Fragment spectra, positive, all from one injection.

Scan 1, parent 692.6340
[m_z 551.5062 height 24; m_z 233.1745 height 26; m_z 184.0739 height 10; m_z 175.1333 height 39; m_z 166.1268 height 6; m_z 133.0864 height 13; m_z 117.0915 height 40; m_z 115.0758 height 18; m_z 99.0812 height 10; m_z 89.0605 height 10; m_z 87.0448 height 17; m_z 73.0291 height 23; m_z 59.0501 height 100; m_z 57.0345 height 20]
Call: Tentative composition C47H82NO2+. Confidence 0.56. Retention 397 s. Energy setting: 20.
Annotated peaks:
- 57.0345 = C3H5O+
- 59.0501 = C3H7O+
- 73.0291 = C3H5O2+
- 87.0448 = C4H7O2+
- 99.0812 = C6H11O+
- 115.0758 = C6H11O2+
- 117.0915 = C6H13O2+
- 184.0739 = C12H10NO+

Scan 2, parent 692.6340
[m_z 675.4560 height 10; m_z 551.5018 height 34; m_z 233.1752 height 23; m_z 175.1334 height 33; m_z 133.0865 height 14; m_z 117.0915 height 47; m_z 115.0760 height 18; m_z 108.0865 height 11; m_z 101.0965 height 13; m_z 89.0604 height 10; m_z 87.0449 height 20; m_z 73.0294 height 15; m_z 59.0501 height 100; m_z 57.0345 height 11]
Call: Tentative composition C47H82NO2+. Confidence 0.56. Retention 394 s. Energy setting: 20.
Annotated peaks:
- 57.0345 = C3H5O+
- 59.0501 = C3H7O+
- 73.0294 = C3H5O2+
- 87.0449 = C4H7O2+
- 101.0965 = C6H13O+
- 115.0760 = C6H11O2+
- 117.0915 = C6H13O2+

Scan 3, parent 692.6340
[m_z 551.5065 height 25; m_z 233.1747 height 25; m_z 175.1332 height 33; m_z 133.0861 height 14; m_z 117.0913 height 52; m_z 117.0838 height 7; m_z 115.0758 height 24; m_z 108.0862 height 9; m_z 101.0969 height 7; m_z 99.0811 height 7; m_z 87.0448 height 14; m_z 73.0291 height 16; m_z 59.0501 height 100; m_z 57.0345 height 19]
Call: Tentative composition C47H82NO2+. This scan alone may not settle the call. Confidence 0.69. Retention 396 s. Energy setting: 20.
Annotated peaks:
- 57.0345 = C3H5O+
- 59.0501 = C3H7O+
- 73.0291 = C3H5O2+
- 87.0448 = C4H7O2+
- 99.0811 = C6H11O+
- 101.0969 = C6H13O+
- 115.0758 = C6H11O2+
- 117.0913 = C6H13O2+

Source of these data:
Sample origin: Homo sapiens
Acquired on: Thermo Q Exactive Plus Orbitrap
Material: adipose tissue
Clinical group: lean
Sample: depot location: Visceral
Data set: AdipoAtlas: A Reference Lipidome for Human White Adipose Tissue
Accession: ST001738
